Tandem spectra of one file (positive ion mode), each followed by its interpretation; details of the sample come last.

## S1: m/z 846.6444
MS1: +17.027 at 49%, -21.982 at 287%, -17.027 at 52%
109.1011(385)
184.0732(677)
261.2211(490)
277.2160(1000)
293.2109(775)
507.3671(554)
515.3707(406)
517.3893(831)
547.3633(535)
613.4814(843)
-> By mass alone: 109.1011 C8H13+. Retention time: 5.4 min. CE 35.

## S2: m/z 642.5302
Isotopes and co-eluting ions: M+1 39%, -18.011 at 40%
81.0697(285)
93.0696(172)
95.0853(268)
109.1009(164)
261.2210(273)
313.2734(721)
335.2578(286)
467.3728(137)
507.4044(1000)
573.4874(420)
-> Ion formula probably C37H72NO7+. Retention time: 5.4 min. CE 35.
Peak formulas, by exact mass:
81.0697: C6H9+
93.0696: C7H9+
95.0853: C7H11+
109.1009: C8H13+
261.2210: C18H29O+
313.2734: C19H37O3+
335.2578: C21H35O3+
467.3728: C28H51O5+ loss of C9H21NO2

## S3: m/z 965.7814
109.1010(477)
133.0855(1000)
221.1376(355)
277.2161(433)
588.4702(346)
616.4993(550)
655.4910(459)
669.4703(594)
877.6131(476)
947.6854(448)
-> By mass alone: 109.1010 C8H13+. The spectrum may be mixed. Retention time: 5.4 min. CE 35.

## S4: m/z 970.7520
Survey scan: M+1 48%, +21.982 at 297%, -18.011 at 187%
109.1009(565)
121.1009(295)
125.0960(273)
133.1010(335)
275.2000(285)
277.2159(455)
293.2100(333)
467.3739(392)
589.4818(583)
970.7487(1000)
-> By mass alone: 125.0960 C8H13O+, 109.1009 C8H13+. Retention time: 5.4 min. CE 35.

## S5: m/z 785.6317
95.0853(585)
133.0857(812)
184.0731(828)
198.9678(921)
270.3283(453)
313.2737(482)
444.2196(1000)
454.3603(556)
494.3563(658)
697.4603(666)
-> By mass alone: 95.0853 C7H11+. The spectrum may be mixed. Retention time: 5.4 min. CE 35.

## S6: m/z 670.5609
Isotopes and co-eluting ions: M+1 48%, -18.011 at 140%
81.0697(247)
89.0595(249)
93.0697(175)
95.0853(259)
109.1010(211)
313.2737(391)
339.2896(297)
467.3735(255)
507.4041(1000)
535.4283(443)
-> Ion formula probably C39H76NO7+. This scan alone may not settle the call. Retention time: 5.4 min. CE 35.
Peak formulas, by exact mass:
81.0697: C6H9+
93.0697: C7H9+
95.0853: C7H11+
109.1010: C8H13+
313.2737: C19H37O3+
339.2896: C21H39O3+
467.3735: C28H51O5+

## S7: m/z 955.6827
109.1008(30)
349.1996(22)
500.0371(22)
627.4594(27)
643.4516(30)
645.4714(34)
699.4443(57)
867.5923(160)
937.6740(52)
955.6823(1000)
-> Mass differences fit H2O to 937.6740. By mass alone: 109.1008 C8H13+. Retention time: 5.4 min. CE 35.

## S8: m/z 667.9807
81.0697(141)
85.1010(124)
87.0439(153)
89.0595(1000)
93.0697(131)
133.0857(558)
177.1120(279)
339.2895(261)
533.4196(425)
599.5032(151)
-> By mass alone: 93.0697 C7H9+, 89.0595 C4H9O2+, 87.0439 C4H7O2+, 85.1010 C6H13+, 81.0697 C6H9+. Often a marker: 89.0595 (polyethylene glycol unit); isomers are possible. The spectrum may be mixed. Retention time: 5.4 min. CE 35.

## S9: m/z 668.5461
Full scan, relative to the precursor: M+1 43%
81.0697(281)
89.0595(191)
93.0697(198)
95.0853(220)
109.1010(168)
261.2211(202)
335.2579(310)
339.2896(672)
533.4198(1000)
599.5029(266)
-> Ion formula probably C39H74NO7+. Retention time: 5.4 min. CE 35.
Peak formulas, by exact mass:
81.0697: C6H9+
93.0697: C7H9+
95.0853: C7H11+
109.1010: C8H13+
261.2211: C18H29O+
335.2579: C21H35O3+
339.2896: C21H39O3+

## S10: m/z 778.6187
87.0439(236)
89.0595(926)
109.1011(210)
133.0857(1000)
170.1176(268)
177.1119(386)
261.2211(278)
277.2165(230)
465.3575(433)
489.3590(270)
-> Ion formula probably C46H84NO8+. This ion alone may not settle the call. The spectrum may be mixed. Retention time: 5.4 min. CE 35.
Peak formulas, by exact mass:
87.0439: C4H7O2+
109.1011: C8H13+
170.1176: C9H16NO2+
261.2211: C18H29O+
277.2165: C18H29O2+
465.3575: C28H49O5+

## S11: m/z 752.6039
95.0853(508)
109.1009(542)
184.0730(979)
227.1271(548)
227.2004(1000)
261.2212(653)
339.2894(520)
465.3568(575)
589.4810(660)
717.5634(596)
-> Mass differences fit H2O + NH3 to 717.5634. By mass alone: 109.1009 C8H13+, 95.0853 C7H11+. The spectrum may be mixed. Retention time: 5.5 min. CE 35.

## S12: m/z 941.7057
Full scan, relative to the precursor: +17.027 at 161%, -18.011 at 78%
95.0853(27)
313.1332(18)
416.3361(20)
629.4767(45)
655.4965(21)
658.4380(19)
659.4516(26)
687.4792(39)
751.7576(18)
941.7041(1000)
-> Ion formula probably C55H98NaO10+. This spectrum alone may not be enough to confirm it. Retention time: 5.5 min. CE 35.
Peak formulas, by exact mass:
95.0853: C7H11+
658.4380: C37H63NaO8+•
659.4516: C39H63O8+
941.7041: C55H98NaO10+ (precursor)

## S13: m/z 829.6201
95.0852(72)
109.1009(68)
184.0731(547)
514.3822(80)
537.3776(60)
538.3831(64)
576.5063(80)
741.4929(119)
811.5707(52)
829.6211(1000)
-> Tentatively the lipid SM 44:8;O2 (C49H85N2O6P, [M+H]+). Retention time: 5.5 min. CE 35.
Peak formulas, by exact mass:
95.0852: C7H11+
109.1009: C8H13+
184.0731: C5H15NO4P+
829.6211: C49H86N2O6P+ (precursor)

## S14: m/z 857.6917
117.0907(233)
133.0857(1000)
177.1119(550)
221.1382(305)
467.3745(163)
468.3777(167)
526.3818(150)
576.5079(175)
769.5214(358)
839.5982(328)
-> By mass alone: 117.0907 C6H13O2+. Retention time: 5.5 min. CE 35.

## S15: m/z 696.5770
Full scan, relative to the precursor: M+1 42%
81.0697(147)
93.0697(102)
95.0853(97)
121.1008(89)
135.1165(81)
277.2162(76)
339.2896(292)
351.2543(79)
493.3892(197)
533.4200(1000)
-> Ion formula probably C41H78NO7+. This scan alone may not settle the call. Some main peaks are unassigned, so the spectrum may be mixed. Retention time: 5.5 min. CE 35.

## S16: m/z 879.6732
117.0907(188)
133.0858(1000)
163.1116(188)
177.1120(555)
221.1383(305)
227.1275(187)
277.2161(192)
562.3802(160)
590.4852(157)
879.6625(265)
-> By mass alone: 163.1116 C11H15O+, 117.0907 C6H13O2+. The spectrum may be mixed. Retention time: 5.5 min. CE 35.

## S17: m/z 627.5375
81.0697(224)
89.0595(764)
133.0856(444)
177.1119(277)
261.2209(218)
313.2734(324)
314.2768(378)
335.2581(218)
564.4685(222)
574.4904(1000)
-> Ion formula probably C37H72NO6+. What was isolated is the M+1 isotope of that ion. The spectrum may be mixed. Retention time: 5.5 min. CE 35.

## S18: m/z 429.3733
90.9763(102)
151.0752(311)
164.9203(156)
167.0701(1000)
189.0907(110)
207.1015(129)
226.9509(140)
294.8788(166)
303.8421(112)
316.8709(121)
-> Composition C29H49O2+; not identified further. This scan alone may not settle the call. Some main peaks are unassigned, so the spectrum may be mixed. Retention time: 5.5 min. CE 35.

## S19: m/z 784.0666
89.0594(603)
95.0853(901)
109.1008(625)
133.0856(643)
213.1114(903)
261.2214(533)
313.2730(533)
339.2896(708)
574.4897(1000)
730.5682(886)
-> By mass alone: 109.1008 C8H13+, 95.0853 C7H11+, 89.0594 C4H9O2+. Often a marker: 89.0594 (polyethylene glycol unit); isomers are possible. The spectrum may be mixed. Retention time: 5.5 min. CE 35.

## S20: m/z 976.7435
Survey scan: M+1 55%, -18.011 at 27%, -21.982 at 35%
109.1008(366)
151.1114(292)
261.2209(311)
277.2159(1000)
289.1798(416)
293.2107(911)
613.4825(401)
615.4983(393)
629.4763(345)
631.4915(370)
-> By mass alone: 151.1114 C10H15O+, 109.1008 C8H13+. Retention time: 5.5 min. CE 35.

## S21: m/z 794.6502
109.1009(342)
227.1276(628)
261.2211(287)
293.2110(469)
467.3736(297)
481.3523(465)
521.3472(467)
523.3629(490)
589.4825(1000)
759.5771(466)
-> Ion formula probably C47H88NO8+. The spectrum may be mixed. Retention time: 5.5 min. CE 35.
Peak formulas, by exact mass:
109.1009: C8H13+
227.1276: C12H19O4+
261.2211: C18H29O+
293.2110: C18H29O3+
467.3736: C28H51O5+
481.3523: C28H49O6+
523.3629: C30H51O7+
589.4825: C37H65O5+

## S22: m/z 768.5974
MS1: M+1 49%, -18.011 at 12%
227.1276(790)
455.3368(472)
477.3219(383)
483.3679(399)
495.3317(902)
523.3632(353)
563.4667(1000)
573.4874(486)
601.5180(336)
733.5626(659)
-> No annotation. Retention time: 5.5 min. CE 35.

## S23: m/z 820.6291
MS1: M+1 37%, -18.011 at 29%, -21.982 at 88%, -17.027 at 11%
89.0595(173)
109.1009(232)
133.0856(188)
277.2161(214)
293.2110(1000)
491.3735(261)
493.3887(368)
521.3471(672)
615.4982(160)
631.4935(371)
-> By mass alone: 109.1009 C8H13+, 89.0595 C4H9O2+. Often a marker: 89.0595 (polyethylene glycol unit); isomers are possible. Retention time: 5.5 min. CE 35.

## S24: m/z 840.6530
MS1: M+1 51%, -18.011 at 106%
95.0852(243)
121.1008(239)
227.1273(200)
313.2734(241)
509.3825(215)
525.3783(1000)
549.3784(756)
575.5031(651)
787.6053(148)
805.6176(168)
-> Mass differences fit H2O + NH3 to 805.6176. By mass alone: 95.0852 C7H11+. Retention time: 5.5 min. CE 35.

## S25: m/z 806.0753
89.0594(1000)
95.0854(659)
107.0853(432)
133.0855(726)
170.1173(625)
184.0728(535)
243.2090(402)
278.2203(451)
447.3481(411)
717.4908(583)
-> By mass alone: 170.1173 C9H16NO2+, 107.0853 C8H11+, 95.0854 C7H11+, 89.0594 C4H9O2+. Often a marker: 89.0594 (polyethylene glycol unit); isomers are possible. The spectrum may be mixed. Retention time: 5.5 min. CE 35.

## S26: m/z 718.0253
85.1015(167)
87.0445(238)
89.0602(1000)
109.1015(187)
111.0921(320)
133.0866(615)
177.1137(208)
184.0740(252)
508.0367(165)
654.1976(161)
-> By mass alone: 111.0921 C6H11N2+, 109.1015 C8H13+, 89.0602 C4H9O2+, 87.0445 C4H7O2+, 85.1015 C6H13+. Often a marker: 89.0602 (polyethylene glycol unit); isomers are possible. The spectrum may be mixed. Retention time: 5.5 min. CE 35.

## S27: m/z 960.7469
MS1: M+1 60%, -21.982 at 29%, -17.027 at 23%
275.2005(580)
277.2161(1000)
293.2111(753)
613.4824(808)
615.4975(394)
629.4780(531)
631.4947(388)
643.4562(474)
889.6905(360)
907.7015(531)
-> Unassigned. Retention time: 5.6 min. CE 35.

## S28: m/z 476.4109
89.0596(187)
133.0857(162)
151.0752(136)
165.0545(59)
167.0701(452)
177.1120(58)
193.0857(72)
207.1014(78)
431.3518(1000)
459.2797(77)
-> Mass differences fit C2H7N to 431.3518. By mass alone: 89.0596 C4H9O2+. Often a marker: 89.0596 (polyethylene glycol unit); isomers are possible. Retention time: 5.6 min. CE 35.

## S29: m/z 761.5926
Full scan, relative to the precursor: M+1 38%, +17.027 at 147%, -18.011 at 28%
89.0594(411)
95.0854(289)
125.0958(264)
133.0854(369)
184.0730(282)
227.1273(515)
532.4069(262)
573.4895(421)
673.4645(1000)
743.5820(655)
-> Mass differences fit H2O to 743.5820. By mass alone: 125.0958 C8H13O+, 95.0854 C7H11+, 89.0594 C4H9O2+. Often a marker: 89.0594 (polyethylene glycol unit); isomers are possible. Retention time: 5.6 min. CE 35.

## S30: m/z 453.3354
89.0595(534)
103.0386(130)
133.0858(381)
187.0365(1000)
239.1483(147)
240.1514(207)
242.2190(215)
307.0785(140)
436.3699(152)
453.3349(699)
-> Ion formula probably C28H46NaO3+. This ion alone may not settle the call. Retention time: 5.6 min. CE 35.
Peak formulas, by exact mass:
103.0386: C4H7O3+
187.0365: C9H8NaO3+
240.1514: C17H20O+•
453.3349: C28H46NaO3+ (precursor)

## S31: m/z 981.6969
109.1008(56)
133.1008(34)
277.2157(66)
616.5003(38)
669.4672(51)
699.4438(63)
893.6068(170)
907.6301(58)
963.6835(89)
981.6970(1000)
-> Mass differences fit H2O to 963.6835. By mass alone: 109.1008 C8H13+. The spectrum may be mixed. Retention time: 5.6 min. CE 35.

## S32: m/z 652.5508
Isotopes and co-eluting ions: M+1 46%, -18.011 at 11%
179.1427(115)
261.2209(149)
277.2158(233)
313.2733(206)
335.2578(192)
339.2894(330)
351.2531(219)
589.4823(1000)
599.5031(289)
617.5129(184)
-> Likely formula C39H70O6 ([M+NH4]+, ion C39H74NO6+). Retention time: 5.6 min. CE 35.
Peak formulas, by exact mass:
179.1427: C12H19O+
261.2209: C18H29O+
277.2158: C18H29O2+
313.2733: C19H37O3+
335.2578: C21H35O3+
339.2894: C21H39O3+
351.2531: C21H35O4+
589.4823: C37H65O5+ loss of C2H9NO
599.5031: C39H67O4+ loss of 2 H2O + NH3
617.5129: C39H69O5+ loss of H2O + NH3

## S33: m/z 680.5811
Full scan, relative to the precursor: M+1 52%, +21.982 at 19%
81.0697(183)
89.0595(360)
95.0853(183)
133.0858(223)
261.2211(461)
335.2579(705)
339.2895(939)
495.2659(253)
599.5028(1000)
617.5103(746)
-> Likely formula C41H74O6 ([M+NH4]+, ion C41H78NO6+). Retention time: 5.6 min. CE 35.
Peak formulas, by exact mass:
81.0697: C6H9+
95.0853: C7H11+
261.2211: C18H29O+
335.2579: C21H35O3+
339.2895: C21H39O3+
599.5028: C39H67O4+ loss of C2H11NO2
617.5103: C39H69O5+ loss of C2H9NO

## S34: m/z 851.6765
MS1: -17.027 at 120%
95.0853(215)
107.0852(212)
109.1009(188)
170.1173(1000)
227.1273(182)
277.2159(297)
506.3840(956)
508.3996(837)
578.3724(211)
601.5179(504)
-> By mass alone: 170.1173 C9H16NO2+, 109.1009 C8H13+, 107.0852 C8H11+, 95.0853 C7H11+. Retention time: 5.6 min. CE 35.

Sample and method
Organism or sample type: Homo sapiens
Mass spectrometer: Obitrap ID-X Tribrid
Study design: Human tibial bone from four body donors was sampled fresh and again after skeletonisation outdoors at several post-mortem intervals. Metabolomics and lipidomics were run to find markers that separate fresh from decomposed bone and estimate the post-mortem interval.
Material: tibial bone
Decomposition stage: Skeletonised
Clinical group: deceased body donor
Method: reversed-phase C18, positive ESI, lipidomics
Time: 872 days post-mortem
Dataset: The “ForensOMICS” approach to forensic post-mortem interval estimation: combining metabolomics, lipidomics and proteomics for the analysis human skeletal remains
